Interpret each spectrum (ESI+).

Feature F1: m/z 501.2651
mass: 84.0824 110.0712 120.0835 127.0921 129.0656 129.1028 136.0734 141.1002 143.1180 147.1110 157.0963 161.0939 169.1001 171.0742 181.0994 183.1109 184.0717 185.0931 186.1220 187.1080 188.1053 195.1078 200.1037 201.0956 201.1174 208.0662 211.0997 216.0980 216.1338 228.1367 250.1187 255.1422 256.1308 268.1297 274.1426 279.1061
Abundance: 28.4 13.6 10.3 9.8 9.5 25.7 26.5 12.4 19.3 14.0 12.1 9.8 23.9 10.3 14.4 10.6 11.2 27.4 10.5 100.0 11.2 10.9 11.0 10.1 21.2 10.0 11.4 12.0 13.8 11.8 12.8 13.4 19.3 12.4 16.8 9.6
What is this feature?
Small ions: 129.1028 C6H13N2O+, 129.0656 C5H9N2O2+, 110.0712 C5H8N3+. It comes off at 2.6 min.

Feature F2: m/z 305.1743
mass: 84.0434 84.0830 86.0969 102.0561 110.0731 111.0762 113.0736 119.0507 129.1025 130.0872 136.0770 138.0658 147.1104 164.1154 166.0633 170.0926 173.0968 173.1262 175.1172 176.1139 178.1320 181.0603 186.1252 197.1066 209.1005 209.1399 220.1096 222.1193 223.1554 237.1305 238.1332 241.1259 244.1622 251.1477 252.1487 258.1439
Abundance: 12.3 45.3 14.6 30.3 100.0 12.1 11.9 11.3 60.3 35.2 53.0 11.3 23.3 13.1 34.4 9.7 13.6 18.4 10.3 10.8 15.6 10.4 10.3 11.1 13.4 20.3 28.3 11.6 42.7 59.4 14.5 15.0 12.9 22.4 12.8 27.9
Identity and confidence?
Small ions: 130.0872 C6H12NO2+, 129.1025 C6H13N2O+, 86.0969 C5H12N+. It comes off at 2.6 min.

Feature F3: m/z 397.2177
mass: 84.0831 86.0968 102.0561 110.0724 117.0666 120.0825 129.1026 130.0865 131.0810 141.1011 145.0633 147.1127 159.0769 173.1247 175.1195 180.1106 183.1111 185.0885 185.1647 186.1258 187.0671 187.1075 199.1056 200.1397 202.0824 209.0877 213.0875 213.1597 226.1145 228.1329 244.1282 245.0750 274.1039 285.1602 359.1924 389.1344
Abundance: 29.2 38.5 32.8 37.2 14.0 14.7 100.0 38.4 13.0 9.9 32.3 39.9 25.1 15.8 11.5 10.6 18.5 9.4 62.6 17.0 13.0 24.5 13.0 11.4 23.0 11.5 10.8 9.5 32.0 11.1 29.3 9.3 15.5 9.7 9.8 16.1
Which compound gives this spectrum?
Small ions: 147.1127 C6H15N2O2+, 131.0810 C5H11N2O2+, 130.0865 C6H12NO2+, 129.1026 C6H13N2O+, 86.0968 C5H12N+. Often a marker: 86.0968 (leucine or isoleucine immonium); isomers are possible. It comes off at 2.6 min.

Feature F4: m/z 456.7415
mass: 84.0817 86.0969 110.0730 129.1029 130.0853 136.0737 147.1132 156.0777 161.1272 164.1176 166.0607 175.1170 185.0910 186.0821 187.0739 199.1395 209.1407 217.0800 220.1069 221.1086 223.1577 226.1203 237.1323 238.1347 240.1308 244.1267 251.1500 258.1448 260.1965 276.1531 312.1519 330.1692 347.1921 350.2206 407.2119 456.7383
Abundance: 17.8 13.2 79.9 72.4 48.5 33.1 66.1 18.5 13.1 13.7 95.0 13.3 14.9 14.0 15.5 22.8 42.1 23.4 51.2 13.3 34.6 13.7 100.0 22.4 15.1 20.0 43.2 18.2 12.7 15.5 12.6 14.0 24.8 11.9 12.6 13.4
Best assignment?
Small ions: 164.1176 C9H14N3+, 129.1029 C6H13N2O+, 86.0969 C5H12N+, 84.0817 C5H10N+. Often a marker: 84.0817 (lysine or pipecolate immonium); isomers are possible. It comes off at 2.6 min.

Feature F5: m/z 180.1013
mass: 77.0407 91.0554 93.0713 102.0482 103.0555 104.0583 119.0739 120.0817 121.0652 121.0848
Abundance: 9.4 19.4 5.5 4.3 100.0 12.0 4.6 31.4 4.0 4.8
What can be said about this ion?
Best ion formula, uncertain: C10H14NO2+. May be an in-source fragment. It comes off at 2.6 min.

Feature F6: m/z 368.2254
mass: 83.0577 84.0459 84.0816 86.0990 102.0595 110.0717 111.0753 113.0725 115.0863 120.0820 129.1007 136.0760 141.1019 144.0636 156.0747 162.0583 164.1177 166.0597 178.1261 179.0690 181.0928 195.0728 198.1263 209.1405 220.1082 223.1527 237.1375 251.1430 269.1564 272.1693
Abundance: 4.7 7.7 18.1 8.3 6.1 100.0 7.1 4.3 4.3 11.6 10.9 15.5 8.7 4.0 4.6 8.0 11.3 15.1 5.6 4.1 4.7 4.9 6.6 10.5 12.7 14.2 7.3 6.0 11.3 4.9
assignment: - - [C5H10N+] - - [C5H8N3+] - - [C5H11N2O+] - - [C8H10NO+] [C7H13N2O+] - - - [C9H14N3+] - - - [C4H13N4O4+] - - [C10H17N4O+] [C11H14N3O2+] - [C16H17N2+] - - -
Identity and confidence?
Best ion formula, uncertain: C17H30N5O4+. This scan alone may not settle the call. Confidence 0.65. It comes off at 2.7 min.
Ranked candidates for C17H29N5O4 [M+H]+: CCC(C)C(NC(=O)C(N)Cc1cnc[nH]1)C(=O)NC(C(=O)O)C(C)C: 0.10; CC(C)CC(NC(=O)C(Cc1cnc[nH]1)NC(=O)C(N)C(C)C)C(=O)O: 0.04; CC(C)CC(NC(=O)C(NC(=O)C(N)Cc1cnc[nH]1)C(C)C)C(=O)O: 0.04; not listed: 0.82

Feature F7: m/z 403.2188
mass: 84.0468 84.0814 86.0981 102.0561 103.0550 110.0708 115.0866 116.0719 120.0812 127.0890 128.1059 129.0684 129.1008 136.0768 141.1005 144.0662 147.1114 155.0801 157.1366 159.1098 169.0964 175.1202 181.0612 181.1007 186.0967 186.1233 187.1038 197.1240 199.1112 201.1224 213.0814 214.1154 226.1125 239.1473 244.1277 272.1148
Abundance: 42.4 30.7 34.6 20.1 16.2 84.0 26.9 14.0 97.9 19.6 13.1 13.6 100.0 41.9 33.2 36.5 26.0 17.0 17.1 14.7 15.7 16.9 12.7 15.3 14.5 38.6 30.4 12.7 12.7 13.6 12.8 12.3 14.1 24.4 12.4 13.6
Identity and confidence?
Small ions: 144.0662 C6H10NO3+, 120.0812 C8H10N+, 115.0866 C5H11N2O+, 110.0708 C5H8N3+, 103.0550 C8H7+, 84.0814 C5H10N+. Often a marker: 120.0812 (phenylalanine immonium), 110.0708 (histidine immonium), 84.0814 (lysine or pipecolate immonium); isomers are possible. It comes off at 2.7 min.

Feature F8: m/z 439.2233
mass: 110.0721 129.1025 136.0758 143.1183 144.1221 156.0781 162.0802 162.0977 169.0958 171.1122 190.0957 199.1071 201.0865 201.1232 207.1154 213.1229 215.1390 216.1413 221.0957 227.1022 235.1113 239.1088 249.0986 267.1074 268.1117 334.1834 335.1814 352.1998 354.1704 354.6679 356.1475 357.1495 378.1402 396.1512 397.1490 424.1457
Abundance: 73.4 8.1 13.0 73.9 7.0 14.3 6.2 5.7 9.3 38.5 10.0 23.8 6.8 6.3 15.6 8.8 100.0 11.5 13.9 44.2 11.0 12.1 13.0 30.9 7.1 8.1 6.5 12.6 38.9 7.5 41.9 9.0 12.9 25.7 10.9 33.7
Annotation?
Small ions: 143.1183 C7H15N2O+, 129.1025 C6H13N2O+. It comes off at 2.7 min.

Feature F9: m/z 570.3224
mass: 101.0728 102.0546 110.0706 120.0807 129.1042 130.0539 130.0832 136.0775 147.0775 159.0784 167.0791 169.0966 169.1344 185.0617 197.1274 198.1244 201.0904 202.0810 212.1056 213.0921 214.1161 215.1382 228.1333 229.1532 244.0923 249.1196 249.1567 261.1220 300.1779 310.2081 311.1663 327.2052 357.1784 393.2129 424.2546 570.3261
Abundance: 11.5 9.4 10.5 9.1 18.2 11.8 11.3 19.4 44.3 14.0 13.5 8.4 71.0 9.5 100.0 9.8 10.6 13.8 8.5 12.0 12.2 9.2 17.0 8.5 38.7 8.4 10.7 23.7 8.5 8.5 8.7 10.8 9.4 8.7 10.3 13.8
assignment: - [C4H8NO2+] [C5H8N3+] [C8H10N+] - - - - [C5H11N2O3+] [C9H9N3+•] - [C8H13N2O2+] [C9H17N2O+] - - [C9H16N3O2+] [C13H13O2+] - - [C14H13O2+] [C7H14N6O2+•] [C10H19N2O3+] - - [C9H14N3O5+] [C8H17N4O5+] [C9H21N4O4+] - - [C11H28N5O5+] [C9H23N6O6+] - - [C19H29N4O5+] [C20H34N5O5+] [C25H44N7O8+ precursor]
What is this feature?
Ion C25H44N7O8+, likely [M+H]+ of C25H43N7O8; structure open. Class: Polypeptides. This scan alone may not settle the call. Confidence 0.90. It comes off at 2.7 min.

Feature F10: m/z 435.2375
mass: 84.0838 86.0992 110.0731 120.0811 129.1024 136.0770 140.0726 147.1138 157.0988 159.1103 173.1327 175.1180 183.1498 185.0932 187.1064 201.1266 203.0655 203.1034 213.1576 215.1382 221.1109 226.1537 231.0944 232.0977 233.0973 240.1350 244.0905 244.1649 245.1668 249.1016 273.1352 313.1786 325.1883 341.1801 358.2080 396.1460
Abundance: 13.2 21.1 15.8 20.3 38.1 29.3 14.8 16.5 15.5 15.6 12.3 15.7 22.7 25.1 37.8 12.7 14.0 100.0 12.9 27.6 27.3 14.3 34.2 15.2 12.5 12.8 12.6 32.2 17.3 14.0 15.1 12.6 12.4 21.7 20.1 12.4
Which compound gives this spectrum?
Small ions: 173.1327 C13H17+, 129.1024 C6H13N2O+, 120.0811 C8H10N+. Often a marker: 120.0811 (phenylalanine immonium); isomers are possible. It comes off at 2.7 min.

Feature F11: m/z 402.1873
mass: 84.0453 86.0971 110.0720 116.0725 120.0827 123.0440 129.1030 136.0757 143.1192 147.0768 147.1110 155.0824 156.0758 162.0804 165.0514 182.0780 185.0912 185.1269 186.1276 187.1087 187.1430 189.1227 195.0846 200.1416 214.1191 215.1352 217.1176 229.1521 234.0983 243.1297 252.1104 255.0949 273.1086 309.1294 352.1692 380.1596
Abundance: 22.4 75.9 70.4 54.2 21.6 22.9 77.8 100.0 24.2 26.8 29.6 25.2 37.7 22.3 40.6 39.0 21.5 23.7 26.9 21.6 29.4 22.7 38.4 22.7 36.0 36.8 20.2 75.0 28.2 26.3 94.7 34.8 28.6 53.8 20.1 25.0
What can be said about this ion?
Small ions: 129.1030 C6H13N2O+, 86.0971 C5H12N+, 84.0453 C4H6NO+. Often a marker: 86.0971 (leucine or isoleucine immonium), 84.0453 (glutamate or glutamine fragment); isomers are possible. It comes off at 2.8 min.

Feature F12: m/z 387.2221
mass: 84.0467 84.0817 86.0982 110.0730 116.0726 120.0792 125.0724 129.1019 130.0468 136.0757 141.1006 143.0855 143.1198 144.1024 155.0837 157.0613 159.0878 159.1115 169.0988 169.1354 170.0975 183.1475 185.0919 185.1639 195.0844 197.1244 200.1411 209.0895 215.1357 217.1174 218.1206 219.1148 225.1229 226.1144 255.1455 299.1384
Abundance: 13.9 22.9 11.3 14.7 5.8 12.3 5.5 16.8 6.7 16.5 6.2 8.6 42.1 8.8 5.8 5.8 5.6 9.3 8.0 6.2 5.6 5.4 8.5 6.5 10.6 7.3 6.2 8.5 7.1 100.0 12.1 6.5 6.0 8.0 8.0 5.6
assignment: - [C5H10N+] - - - - - [C6H13N2O+] - [C8H10NO+] - [C11H11+] - [C7H14NO2+] - [C6H9N2O3+] [C5H11N4O2+] - - - [C12H12N+] - [C8H13N2O3+] [C10H21N2O+] - [C5H17N4O4+] - - - [C9H17N2O4+] - - [C11H17N2O3+] - [C11H19N4O3+] -
What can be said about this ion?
Best ion formula, uncertain: C17H31N4O6+. Confidence 0.55. It comes off at 2.8 min.

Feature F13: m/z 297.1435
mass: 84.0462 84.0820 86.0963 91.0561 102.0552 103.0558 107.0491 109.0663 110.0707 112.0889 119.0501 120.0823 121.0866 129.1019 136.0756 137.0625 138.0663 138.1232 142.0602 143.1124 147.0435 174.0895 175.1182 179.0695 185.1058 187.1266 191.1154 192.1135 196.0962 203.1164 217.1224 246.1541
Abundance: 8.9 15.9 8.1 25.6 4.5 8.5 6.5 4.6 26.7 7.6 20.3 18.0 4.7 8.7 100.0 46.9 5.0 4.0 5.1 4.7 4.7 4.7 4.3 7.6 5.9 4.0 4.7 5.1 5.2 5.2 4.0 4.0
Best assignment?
Best ion formula, uncertain: C14H21N2O5+. It comes off at 2.8 min.

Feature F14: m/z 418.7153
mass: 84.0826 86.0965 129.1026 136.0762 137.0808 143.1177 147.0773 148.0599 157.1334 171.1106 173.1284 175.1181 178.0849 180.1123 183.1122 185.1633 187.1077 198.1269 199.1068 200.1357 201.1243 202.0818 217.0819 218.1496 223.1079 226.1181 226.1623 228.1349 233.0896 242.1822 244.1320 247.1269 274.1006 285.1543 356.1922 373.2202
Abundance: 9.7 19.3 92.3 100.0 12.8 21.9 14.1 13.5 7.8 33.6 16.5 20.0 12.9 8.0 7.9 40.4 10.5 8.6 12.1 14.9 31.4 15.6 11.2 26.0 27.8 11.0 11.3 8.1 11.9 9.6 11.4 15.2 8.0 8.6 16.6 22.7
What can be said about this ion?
Small ions: 136.0762 C8H10NO+, 129.1026 C6H13N2O+, 86.0965 C5H12N+. Often a marker: 136.0762 (tyrosine immonium), 86.0965 (leucine or isoleucine immonium); isomers are possible. It comes off at 2.8 min.

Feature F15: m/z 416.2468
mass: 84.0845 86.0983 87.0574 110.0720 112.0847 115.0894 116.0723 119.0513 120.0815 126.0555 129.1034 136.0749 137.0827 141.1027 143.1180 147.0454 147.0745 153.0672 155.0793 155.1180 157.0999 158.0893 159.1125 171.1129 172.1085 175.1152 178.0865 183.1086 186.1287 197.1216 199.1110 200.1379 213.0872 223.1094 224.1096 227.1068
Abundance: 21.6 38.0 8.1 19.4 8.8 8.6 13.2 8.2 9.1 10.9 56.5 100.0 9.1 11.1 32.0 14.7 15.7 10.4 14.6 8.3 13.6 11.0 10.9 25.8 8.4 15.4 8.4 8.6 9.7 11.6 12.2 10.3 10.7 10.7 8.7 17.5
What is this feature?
Small ions: 141.1027 C7H13N2O+, 126.0555 C6H8NO2+, 120.0815 C8H10N+. It comes off at 2.8 min.

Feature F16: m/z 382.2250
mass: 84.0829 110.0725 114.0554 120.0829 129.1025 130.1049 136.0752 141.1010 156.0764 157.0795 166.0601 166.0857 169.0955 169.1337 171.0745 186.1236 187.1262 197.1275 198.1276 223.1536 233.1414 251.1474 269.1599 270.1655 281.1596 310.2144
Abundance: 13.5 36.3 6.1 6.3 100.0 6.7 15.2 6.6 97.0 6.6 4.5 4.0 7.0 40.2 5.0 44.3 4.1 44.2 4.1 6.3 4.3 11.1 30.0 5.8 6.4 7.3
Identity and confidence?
Small ions: 156.0764 C6H10N3O2+, 129.1025 C6H13N2O+, 114.0554 C5H8NO2+. It comes off at 2.8 min.

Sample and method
Sample origin: Mus musculus
Instrument: maXis 4G
Run details: treatment: glycocholic acid gavage; material: stomach; extract: methanol-water (7:3)
Dataset: Bile acids gavage experiment
Keywords: bile acids, mice
